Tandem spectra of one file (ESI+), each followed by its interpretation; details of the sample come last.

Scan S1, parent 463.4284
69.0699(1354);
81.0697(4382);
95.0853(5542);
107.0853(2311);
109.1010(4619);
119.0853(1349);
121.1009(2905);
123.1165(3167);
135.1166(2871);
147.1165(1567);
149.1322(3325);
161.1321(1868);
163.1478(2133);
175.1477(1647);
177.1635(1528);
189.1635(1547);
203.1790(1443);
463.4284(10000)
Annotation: By mass alone: 149.1322 C11H17+, 123.1165 C9H15+, 109.1010 C8H13+, 95.0853 C7H11+, 81.0697 C6H9+. Candidate ion formulas, none certain: C34H55+ (100% of fragment height). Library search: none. RT 8.5 min.

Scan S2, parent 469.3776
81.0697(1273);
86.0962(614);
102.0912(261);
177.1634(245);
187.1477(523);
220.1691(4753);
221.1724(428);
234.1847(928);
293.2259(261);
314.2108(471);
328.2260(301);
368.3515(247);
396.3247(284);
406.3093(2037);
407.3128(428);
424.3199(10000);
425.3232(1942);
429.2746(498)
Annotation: Mass differences fit C2H7N to 424.3199. C30H49N2O2+; most likely C30H48N2O2 as [M+H]+. No structure assigned. RT 8.5 min.

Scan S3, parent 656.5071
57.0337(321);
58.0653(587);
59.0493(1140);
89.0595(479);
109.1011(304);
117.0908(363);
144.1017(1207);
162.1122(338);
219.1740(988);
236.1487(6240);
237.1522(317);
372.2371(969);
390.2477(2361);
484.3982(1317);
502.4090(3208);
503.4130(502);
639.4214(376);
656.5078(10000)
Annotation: By mass alone: 144.1017 C7H14NO2+, 117.0908 C6H13O2+, 89.0595 C4H9O2+, 59.0493 C3H7O+, 58.0653 C3H8N+. Candidate ion formulas, none certain: C37H70NO8+ (90% of fragment height). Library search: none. RT 8.7 min.

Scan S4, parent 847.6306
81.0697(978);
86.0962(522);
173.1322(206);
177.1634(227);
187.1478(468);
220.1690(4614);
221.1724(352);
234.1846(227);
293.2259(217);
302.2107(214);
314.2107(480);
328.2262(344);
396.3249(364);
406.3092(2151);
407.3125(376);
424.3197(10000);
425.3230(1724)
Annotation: Possibly a dimer of the ion at 424.3197. By mass alone: 86.0962 C5H12N+, 81.0697 C6H9+. Formula: undetermined. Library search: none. RT 8.5 min.

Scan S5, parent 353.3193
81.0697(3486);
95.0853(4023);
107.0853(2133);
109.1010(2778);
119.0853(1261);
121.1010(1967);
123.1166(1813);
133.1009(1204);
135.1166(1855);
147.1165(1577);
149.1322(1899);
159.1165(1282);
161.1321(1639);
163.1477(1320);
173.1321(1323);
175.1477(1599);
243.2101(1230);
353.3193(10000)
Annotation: Best ion formula, uncertain: C26H41+. RT 8.5 min.

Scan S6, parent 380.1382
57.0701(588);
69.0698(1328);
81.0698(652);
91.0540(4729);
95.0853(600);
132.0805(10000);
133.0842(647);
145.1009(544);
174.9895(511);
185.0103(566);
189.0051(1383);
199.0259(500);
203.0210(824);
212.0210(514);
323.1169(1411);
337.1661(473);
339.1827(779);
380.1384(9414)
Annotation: Tentatively Benzomalvin B, CN1C(=O)c2ccccc2-n2c(nc3ccccc3c2=O)C1=Cc1ccccc1 (C24H17N3O2, [M+H]+). Likely class: Pyrimidodiazepines. RT 8.5 min.
Candidates for C24H17N3O2 [M+H]+, with the chance of each: Benzomalvin B, CN1C(=O)c2ccccc2-n2c(nc3ccccc3c2=O)C1=Cc1ccccc1 0.67 | none of these 0.33

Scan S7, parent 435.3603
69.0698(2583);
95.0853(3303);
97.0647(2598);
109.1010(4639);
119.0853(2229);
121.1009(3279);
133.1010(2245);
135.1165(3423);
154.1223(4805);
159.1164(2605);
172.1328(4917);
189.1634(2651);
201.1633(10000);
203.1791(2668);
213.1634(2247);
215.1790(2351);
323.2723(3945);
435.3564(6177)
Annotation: By mass alone: 172.1328 C9H18NO2+, 154.1223 C9H16NO+, 135.1165 C10H15+, 109.1010 C8H13+, 95.0853 C7H11+. Formula: undetermined. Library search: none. RT 8.5 min.

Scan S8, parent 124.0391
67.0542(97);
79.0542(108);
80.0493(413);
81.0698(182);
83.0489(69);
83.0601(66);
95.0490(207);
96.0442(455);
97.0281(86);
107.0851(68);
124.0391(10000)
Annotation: Mass differences fit HCN to 97.0281, CO to 96.0442, CO2 to 80.0493. Likely nicotinic acid, O=C(O)c1cccnc1 (C6H5NO2, [M+H]+). RT 8.8 min.
Candidates for C6H5NO2 [M+H]+, with the chance of each: nicotinic acid, O=C(O)c1cccnc1 0.70 | Isonicotinic acid, O=C(O)c1ccncc1 0.07 | none of these 0.23

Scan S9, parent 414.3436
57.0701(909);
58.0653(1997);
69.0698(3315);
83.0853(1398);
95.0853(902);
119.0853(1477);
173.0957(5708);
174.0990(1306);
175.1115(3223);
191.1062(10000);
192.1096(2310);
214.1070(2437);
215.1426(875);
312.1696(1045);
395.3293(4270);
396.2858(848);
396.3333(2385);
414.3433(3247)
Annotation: Mass differences fit H2O to 396.3333. By mass alone: 119.0853 C9H11+, 83.0853 C6H11+, 69.0698 C5H9+, 58.0653 C3H8N+, 57.0701 C4H9+. Formula: undetermined. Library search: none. RT 8.7 min.

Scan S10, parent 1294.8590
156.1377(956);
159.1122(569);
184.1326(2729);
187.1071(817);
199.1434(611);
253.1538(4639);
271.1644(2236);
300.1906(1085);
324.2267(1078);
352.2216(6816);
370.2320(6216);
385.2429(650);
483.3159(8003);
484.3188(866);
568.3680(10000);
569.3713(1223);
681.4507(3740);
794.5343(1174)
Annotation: By mass alone: 159.1122 C7H15N2O2+, 156.1377 C9H18NO+. Formula: undetermined. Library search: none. RT 8.6 min.

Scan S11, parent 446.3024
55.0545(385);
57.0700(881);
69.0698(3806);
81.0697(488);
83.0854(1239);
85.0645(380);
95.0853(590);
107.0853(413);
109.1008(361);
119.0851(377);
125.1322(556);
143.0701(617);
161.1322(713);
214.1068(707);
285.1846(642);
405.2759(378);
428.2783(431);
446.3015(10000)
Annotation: C28H41NNaO2+; most likely C28H41NO2 as [M+Na]+. No structure assigned. Another ion of the same compound would help confirm this. RT 8.7 min.

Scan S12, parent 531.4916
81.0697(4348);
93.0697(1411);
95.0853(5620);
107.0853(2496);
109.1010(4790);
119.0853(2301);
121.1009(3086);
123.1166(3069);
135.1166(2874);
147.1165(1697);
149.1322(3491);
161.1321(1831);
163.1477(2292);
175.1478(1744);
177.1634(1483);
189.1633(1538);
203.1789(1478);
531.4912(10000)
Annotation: By mass alone: 149.1322 C11H17+, 123.1166 C9H15+, 109.1010 C8H13+, 95.0853 C7H11+, 81.0697 C6H9+. Candidate ion formulas, none certain: C39H63+ (100% of fragment height). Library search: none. RT 8.5 min.

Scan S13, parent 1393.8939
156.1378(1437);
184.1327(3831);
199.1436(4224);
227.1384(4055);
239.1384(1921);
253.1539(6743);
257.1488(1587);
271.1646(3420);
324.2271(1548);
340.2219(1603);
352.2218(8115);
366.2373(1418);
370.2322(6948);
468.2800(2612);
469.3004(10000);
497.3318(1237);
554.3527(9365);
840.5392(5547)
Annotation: By mass alone: 156.1378 C9H18NO+. Formula: undetermined. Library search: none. RT 8.7 min.

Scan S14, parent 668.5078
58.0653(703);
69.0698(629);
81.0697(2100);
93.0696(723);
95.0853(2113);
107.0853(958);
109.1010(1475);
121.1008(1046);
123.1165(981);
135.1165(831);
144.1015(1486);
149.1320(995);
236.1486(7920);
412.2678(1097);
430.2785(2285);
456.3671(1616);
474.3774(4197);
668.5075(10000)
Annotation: Best ion formula, uncertain: C38H70NO8+. RT 8.6 min.

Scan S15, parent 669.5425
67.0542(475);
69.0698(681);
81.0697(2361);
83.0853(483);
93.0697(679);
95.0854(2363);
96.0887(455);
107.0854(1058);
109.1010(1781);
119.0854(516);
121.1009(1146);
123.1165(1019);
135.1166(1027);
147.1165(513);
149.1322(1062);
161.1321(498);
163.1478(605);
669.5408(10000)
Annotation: By mass alone: 149.1322 C11H17+, 109.1010 C8H13+, 107.0854 C8H11+, 95.0854 C7H11+, 81.0697 C6H9+. Formula: undetermined. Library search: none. RT 8.5 min.

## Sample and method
Source: Alternaria
Mass spectrometer: Q Exactive
Extract: ethyl acetate
Time: 3 weeks
Method: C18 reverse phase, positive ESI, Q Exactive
Material: fungal culture extract
Title: Chemical and Genetic Fungal Diversity
Repository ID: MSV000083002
